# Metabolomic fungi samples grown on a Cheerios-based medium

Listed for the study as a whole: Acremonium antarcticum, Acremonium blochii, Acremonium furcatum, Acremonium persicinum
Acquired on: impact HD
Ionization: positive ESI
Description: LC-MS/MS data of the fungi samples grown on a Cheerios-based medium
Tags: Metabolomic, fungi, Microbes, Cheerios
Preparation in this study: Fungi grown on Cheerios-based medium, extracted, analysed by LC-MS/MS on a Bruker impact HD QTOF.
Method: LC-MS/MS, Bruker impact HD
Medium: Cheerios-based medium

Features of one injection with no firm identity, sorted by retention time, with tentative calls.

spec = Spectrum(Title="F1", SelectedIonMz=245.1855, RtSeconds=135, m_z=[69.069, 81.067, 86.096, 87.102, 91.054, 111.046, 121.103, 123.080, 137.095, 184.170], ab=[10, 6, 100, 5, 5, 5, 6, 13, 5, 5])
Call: [M+H]+ of C12H24N2O3; a weak lead is H-Leu-Ile-OH, CCC(C)C(NC(=O)C(N)CC(C)C)C(=O)O or something close to it. Confidence 0.50.
Candidates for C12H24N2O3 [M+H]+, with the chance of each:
- Isoleucylisoleucine, CCC(C)C(N)C(=O)NC(C(=O)O)C(C)CC (6%)
- Leucylleucine, CC(C)CC(N)C(=O)NC(CC(C)C)C(=O)O (5%)
- H-Leu-Ile-OH, CCC(C)C(NC(=O)C(N)CC(C)C)C(=O)O (5%)
- H-Ile-Leu-OH, CCC(C)C(N)C(=O)NC(CC(C)C)C(=O)O (4%)
- none of these (80%)
Fragment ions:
- 69.069 C5H9+ loss of C7H16N2O3
- 86.096 C5H12N+ loss of C7H13NO3
- 91.054 C7H7+ loss of C5H18N2O3
- 137.095 C9H13O+ loss of C3H12N2O2
- 184.170 C11H22NO+ loss of CH3NO2

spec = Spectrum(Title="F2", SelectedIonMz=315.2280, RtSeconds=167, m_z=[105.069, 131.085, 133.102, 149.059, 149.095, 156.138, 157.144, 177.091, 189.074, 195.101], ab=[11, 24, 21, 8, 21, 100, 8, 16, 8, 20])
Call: By mass alone: 133.102 C10H13+. Formula candidates: C16H31N2O4+ 0.27. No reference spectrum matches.

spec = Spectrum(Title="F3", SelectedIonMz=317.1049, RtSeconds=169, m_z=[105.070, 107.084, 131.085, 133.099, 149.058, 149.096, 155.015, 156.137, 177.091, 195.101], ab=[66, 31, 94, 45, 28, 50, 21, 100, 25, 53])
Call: By mass alone: 149.096 C10H13O+, 105.070 C8H9+. Formula: undetermined. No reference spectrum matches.

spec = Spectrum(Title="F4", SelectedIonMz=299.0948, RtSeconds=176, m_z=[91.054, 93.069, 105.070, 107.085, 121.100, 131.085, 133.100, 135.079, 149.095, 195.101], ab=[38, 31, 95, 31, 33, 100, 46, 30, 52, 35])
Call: Best ion formula, uncertain: C14H19O5S+. Confidence 0.80.
Fragment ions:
- 91.054 C7H7+
- 93.069 C7H9+
- 105.070 C8H9+ loss of C6H10O5S
- 107.085 C8H11+ loss of C6H8O5S
- 121.100 C9H13+ loss of C5H6O5S
- 131.085 C10H11+ loss of C4H8O5S
- 133.100 C10H13+ loss of C4H6O5S
- 135.079 C9H11O+ loss of C5H8O4S
- 149.095 C10H13O+ loss of C4H6O4S

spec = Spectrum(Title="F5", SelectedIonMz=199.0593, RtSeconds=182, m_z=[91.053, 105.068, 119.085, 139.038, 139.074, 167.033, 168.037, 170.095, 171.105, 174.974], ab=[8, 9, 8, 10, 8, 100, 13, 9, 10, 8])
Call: Likely formula C9H10O5 ([M+H]+, ion C9H11O5+). Confidence 0.85.
Fragment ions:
- 91.053 C7H7+ loss of C2H4O5
- 139.038 C7H7O3+ loss of C2H4O2
- 167.033 C8H7O4+ loss of CH4O

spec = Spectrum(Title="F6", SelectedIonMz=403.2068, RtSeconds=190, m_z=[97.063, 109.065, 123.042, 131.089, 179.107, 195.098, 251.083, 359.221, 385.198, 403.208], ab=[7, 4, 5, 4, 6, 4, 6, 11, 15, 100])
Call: Losses from the precursor: H2O to 385.198. Formula candidates: C21H32NaO6+ 0.13. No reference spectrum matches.

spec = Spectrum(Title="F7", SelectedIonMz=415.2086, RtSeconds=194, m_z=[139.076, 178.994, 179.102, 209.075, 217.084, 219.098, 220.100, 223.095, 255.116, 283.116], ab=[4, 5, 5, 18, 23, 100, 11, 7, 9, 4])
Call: Best ion formula, uncertain: C22H32NaO6+. Confidence 0.73.
Fragment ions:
- 139.076 C8H11O2+
- 178.994 C6H4NaO5+
- 219.098 C11H16NaO3+ loss of C11H16O3

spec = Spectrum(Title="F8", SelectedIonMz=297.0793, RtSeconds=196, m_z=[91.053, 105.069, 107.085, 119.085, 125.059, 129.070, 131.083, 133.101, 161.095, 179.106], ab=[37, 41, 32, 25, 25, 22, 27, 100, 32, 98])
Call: By mass alone: 133.101 C10H13+, 129.070 C10H9+. Formula candidates: C14H17O5S+ 0.41. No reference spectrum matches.

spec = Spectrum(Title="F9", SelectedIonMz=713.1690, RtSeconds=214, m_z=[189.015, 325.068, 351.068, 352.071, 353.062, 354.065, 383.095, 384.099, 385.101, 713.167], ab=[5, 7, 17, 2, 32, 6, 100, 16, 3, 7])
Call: Formula candidates: C32H34NaO17+ 0.19. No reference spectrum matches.

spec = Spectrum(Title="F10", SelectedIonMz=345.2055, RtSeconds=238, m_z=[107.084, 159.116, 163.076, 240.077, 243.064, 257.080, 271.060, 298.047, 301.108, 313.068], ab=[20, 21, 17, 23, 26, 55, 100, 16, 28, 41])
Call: Best ion formula, uncertain: C21H29O4+. Some main peaks are unassigned, so the spectrum may be mixed.

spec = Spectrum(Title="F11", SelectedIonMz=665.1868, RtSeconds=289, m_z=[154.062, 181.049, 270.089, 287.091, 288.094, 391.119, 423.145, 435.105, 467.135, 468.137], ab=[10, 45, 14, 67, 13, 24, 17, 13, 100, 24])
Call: Formula candidates: C34H33O14+ 0.19. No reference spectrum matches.

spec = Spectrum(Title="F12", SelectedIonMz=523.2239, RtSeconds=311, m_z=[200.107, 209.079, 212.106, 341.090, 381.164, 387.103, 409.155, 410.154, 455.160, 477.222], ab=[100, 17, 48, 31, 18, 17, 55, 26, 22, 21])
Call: Losses from the precursor: C5H8 to 455.160. Formula: undetermined. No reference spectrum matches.

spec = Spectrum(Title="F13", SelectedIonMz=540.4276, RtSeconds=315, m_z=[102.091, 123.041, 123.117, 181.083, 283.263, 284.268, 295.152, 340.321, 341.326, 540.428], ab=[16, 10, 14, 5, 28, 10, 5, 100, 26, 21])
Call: Likely formula C31H57NO6 ([M+H]+, ion C31H58NO6+). Likely class: Fatty Acyls. Confidence 0.78.
Candidates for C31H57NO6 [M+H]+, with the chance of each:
- CCCCCCCCCCCCCCCC(=O)OCCN1C(C)(C)CC(OC(=O)CCC(=O)O)CC1(C)C (in silico) (23%)
- none of these (77%)
Fragment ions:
- 102.091 C5H12NO+
- 123.117 C9H15+
- 283.263 C18H35O2+
- 295.152 C16H23O5+
- 340.321 C21H42NO2+
- 540.428 precursor

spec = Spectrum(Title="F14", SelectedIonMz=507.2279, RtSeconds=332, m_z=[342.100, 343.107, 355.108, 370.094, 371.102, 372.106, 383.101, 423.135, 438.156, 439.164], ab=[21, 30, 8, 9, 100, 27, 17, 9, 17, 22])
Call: Likely formula C32H30N2O4 ([M+H]+, ion C32H31N2O4+). Confidence 0.70.
Candidates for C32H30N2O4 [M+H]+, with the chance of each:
- Asterriquinone, C=CC(C)(C)n1cc(C2=C(O)C(=O)C(c3cn(C(C)(C)C=C)c4ccccc34)=C(O)C2=O)c2ccccc21 (11%)
- Demethylasterriquinone B1, C=CC(C)(C)c1[nH]c2ccccc2c1C1=C(O)C(=O)C(c2c[nH]c3c(CC=C(C)C)cccc23)=C(O)C1=O (7%)
- C=CC(C)(C)n1cc(C2=C(O)C(=O)C(c3cc4ccccc4n3C(C)(C)C=C)=C(O)C2=O)c2ccccc21 (4%)
- isoARQ, C=CC(C)(C)n1cc(C2=C(O)C(=O)C(c3c(CC=C(C)C)[nH]c4ccccc34)=C(O)C2=O)c2ccccc21 (3%)
- none of these (75%)
Fragment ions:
- 343.107 C21H15N2O3+ loss of C11H16O
- 355.108 C22H15N2O3+ loss of C10H16O
- 371.102 C22H15N2O4+ loss of C10H16
- 383.101 C23H15N2O4+ loss of C9H16
- 423.135 C26H19N2O4+ loss of C6H12
- 439.164 C27H23N2O4+ loss of C5H8
